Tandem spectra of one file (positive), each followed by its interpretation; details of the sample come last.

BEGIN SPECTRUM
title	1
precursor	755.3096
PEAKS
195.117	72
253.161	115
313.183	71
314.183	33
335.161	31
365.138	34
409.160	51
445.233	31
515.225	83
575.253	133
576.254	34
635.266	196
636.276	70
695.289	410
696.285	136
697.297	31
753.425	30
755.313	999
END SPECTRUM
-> Best ion formula, uncertain: C34H52NaO17+. tR 5.5 min.
Peak assignments: 195.117 = C15H15+; 253.161 = C18H21O+; 445.233 = C18H37O12+; 515.225 = C26H36NaO9+; 695.289 = C32H48NaO15+; 697.297 = C32H50NaO15+; 755.313 = C34H52NaO17+ (precursor)

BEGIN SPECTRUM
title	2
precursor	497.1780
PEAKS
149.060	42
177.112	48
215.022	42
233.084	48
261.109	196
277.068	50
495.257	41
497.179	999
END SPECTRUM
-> Likely formula C25H30O9 ([M+Na]+, ion C25H30NaO9+). Likely class: Benzene and substituted derivatives. A better scan would help confirm this. tR 5.6 min.
Peak assignments: 149.060 = C9H9O2+; 177.112 = C8H17O4+; 233.084 = C13H13O4+; 497.179 = C25H30NaO9+ (precursor)

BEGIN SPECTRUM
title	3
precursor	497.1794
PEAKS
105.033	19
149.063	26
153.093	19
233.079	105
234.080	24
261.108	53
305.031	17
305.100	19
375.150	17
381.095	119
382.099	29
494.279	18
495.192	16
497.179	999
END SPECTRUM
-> Likely formula C25H30O9 ([M+Na]+, ion C25H30NaO9+). Likely class: Benzene and substituted derivatives. tR 5.6 min.
Peak assignments: 261.108 = C13H18NaO4+; 305.031 = C14H9O8+; 381.095 = C19H18NaO7+; 497.179 = C25H30NaO9+ (precursor)

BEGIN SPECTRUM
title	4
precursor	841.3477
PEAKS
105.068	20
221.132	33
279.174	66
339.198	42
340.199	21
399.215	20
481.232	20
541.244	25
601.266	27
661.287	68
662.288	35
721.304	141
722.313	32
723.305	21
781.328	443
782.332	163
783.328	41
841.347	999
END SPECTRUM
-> Mass differences fit C2H4O2 to 781.328, C6H12O6 to 661.287. tR 5.7 min.

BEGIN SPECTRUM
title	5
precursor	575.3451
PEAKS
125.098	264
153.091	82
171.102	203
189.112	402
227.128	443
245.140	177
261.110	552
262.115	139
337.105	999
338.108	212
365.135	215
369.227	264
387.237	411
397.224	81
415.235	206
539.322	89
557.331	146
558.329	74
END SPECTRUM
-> Best ion formula, uncertain: C29H51O11+. tR 5.7 min.
Peak assignments: 125.098 = C8H13O+; 153.091 = C9H13O2+; 171.102 = C9H15O3+; 189.112 = C9H17O4+; 227.128 = C12H19O4+; 245.140 = C12H21O5+; 261.110 = C15H17O4+; 369.227 = C20H33O6+; 387.237 = C20H35O7+; 397.224 = C21H33O7+; 415.235 = C21H35O8+; 539.322 = C29H47O9+; 557.331 = C29H49O10+

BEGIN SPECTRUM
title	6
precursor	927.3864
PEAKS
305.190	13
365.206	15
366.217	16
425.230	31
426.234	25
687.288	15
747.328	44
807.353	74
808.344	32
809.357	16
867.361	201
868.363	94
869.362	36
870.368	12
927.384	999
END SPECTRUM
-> Mass differences fit C2H4O2 to 867.361, C6H12O6 to 747.328. tR 5.9 min.

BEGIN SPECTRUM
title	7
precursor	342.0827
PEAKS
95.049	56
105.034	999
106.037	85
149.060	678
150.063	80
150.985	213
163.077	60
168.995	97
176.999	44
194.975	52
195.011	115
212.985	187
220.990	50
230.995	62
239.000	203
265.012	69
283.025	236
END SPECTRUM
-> Probably not a sample metabolite as such: calcium adduct ion, CaC17H19N2OCl+. tR 6.0 min.

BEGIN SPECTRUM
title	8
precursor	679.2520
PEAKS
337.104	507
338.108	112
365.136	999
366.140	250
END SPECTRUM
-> Likely formula C19H20O5 ([2M+Na]+, ion C38H40NaO10+). Another ion of the same compound would help confirm this. tR 6.2 min.

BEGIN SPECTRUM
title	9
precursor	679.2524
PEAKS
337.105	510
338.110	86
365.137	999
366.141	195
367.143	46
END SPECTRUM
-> Likely formula C19H20O5 ([2M+Na]+, ion C38H40NaO10+). Another ion of the same compound would help confirm this. tR 6.3 min.

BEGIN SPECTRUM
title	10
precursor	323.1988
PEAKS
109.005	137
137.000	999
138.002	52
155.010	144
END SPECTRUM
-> [M+H]+ of C15H31O5P, probably butyl 3-dibutoxyphosphorylpropanoate, CCCCOC(=O)CCP(=O)(OCCCC)OCCCC. Likely class: Organic phosphonic acids and derivatives. tR 6.4 min.
Peak assignments: 109.005 = C2H6O3P+; 137.000 = C3H6O4P+; 155.010 = C3H8O5P+
Chance of each structure for C15H31O5P [M+H]+: butyl 3-dibutoxyphosphorylpropanoate, CCCCOC(=O)CCP(=O)(OCCCC)OCCCC (0.72); not listed (0.28)

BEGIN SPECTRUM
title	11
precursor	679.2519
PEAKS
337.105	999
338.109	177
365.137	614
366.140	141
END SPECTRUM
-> Best ion formula, uncertain: C38H40NaO10+. Another ion of the same compound would help confirm this. tR 6.6 min.

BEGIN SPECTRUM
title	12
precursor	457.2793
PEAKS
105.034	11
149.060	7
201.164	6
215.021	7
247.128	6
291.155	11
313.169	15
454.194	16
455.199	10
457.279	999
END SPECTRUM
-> Best ion formula, uncertain: C22H42NaO8+. A better scan would help confirm this. tR 6.6 min.

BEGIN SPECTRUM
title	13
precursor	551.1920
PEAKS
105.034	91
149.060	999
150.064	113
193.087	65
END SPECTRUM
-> Best ion formula, uncertain: C30H31O10+. A better scan would help confirm this. tR 6.7 min.
Peak assignments: 105.034 = C7H5O+; 149.060 = C9H9O2+; 193.087 = C11H13O3+

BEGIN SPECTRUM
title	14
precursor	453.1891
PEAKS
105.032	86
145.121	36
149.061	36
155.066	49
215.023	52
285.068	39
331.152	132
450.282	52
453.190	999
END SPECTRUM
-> Best ion formula, uncertain: C24H30NaO7+. tR 6.7 min.
Peak assignments: 145.121 = C8H17O2+; 149.061 = C9H9O2+; 453.190 = C24H30NaO7+ (precursor)
Chance of each structure for C24H30O7 [M+Na]+: CC(COCCOCCOCC(C)OC(=O)c1ccccc1)OC(=O)c1ccccc1 (0.26); O=C(OCCCOCCOCCOCCCOC(=O)c1ccccc1)c1ccccc1 (in silico) (0.03); not listed (0.71)

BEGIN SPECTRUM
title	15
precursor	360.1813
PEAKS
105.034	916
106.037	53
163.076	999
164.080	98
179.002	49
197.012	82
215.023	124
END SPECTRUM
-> Tentatively Di(propylene glycol) dibenzoate, CC(COCC(C)OC(=O)c1ccccc1)OC(=O)c1ccccc1 (C20H22O5, [M+NH4]+). tR 6.7 min.
Peak assignments: 105.034 = C7H5O+; 163.076 = C10H11O2+
Chance of each structure for C20H22O5 [M+NH4]+: Di(propylene glycol) dibenzoate, CC(COCC(C)OC(=O)c1ccccc1)OC(=O)c1ccccc1 (0.62); 2-(2-benzoyloxypropoxy)propyl benzoate, CC(COC(=O)c1ccccc1)OCC(C)OC(=O)c1ccccc1 (0.14); 2-(1-benzoyloxypropan-2-yloxy)propyl benzoate, CC(COC(=O)c1ccccc1)OC(C)COC(=O)c1ccccc1 (0.06); 3-(3-benzoyloxypropoxy)propyl benzoate, O=C(OCCCOCCCOC(=O)c1ccccc1)c1ccccc1 (0.04); not listed (0.14)

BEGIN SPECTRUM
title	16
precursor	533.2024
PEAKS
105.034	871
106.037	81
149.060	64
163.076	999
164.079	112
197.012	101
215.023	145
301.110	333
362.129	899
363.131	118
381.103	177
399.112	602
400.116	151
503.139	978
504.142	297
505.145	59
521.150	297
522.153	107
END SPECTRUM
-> Best ion formula, uncertain: C26H26FN8O4+. The call may need more than this one scan. tR 6.7 min.
Chance of each structure for C26H25FN8O4 [M+H]+: C#CCN(Cc1cc2c(=O)[nH]c(C)nc2cc1C)c1ccc(C(=O)NC(CCc2nn[nH]n2)C(=O)O)c(F)c1 (0.50); not listed (0.50)

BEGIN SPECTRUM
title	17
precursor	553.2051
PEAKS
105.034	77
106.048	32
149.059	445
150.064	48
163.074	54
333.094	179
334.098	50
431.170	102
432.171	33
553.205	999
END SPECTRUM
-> Likely formula C28H34O10 ([M+Na]+, ion C28H34NaO10+). A better scan would help confirm this. tR 6.8 min.
Peak assignments: 105.034 = C7H5O+; 553.205 = C28H34NaO10+ (precursor)
Chance of each structure for C28H34O10 [M+Na]+: bis[2-(2-benzoyloxyethoxy)ethyl] hexanedioate, O=C(CCCCC(=O)OCCOCCOC(=O)c1ccccc1)OCCOCCOC(=O)c1ccccc1 (0.26); not listed (0.74)

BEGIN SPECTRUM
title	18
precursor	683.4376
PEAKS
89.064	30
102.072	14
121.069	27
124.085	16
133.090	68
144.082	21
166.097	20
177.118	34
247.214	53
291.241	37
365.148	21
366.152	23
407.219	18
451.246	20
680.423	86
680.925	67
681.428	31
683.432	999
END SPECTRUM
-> Best ion formula, uncertain: C35H64NaO11+. A better scan would help confirm this. tR 6.9 min.

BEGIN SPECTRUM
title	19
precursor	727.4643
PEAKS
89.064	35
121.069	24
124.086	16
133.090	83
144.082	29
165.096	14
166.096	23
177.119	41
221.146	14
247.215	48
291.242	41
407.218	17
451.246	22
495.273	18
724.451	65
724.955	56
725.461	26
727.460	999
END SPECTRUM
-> Best ion formula, uncertain: C37H68NaO12+. Another ion of the same compound would help confirm this. tR 6.9 min.

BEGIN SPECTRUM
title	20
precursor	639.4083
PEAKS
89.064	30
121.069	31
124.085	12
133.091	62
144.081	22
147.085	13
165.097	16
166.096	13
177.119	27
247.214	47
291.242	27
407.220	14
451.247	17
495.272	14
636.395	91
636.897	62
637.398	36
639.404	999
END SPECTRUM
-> Best ion formula, uncertain: C33H60NaO10+. A better scan would help confirm this. tR 7.0 min.

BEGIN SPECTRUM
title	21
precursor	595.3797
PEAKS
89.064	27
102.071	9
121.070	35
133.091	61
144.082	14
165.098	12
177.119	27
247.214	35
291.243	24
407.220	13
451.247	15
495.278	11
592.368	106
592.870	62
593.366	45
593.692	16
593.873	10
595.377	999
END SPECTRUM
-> Best ion formula, uncertain: C31H56NaO9+. A better scan would help confirm this. tR 7.0 min.

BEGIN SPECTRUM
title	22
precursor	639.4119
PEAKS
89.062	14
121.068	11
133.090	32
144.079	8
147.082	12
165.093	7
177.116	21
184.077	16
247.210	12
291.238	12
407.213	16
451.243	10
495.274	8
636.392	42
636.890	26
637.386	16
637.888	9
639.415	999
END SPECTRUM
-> Best ion formula, uncertain: C33H60NaO10+. A better scan would help confirm this. tR 7.1 min.

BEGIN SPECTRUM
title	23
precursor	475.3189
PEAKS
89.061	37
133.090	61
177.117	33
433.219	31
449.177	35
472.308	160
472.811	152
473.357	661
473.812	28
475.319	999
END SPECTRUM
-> Best ion formula, uncertain: C27H43N2O5+. The call may need more than this one scan. tR 7.2 min.

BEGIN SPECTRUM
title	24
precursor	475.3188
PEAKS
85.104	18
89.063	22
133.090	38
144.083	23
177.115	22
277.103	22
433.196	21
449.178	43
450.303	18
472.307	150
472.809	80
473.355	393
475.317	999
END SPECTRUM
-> Best ion formula, uncertain: C27H43N2O5+. The call may need more than this one scan. tR 7.2 min.

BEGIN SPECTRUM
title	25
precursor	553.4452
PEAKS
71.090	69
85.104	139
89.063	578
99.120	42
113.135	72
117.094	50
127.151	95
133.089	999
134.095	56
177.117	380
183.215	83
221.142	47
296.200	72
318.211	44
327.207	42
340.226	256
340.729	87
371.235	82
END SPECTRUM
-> Best ion formula, uncertain: C28H61N2O8+. Another ion of the same compound would help confirm this. tR 7.4 min.
Peak assignments: 296.200 = C20H26NO+

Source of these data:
Organism: Homo sapiens
MS platform: maXis
Preparation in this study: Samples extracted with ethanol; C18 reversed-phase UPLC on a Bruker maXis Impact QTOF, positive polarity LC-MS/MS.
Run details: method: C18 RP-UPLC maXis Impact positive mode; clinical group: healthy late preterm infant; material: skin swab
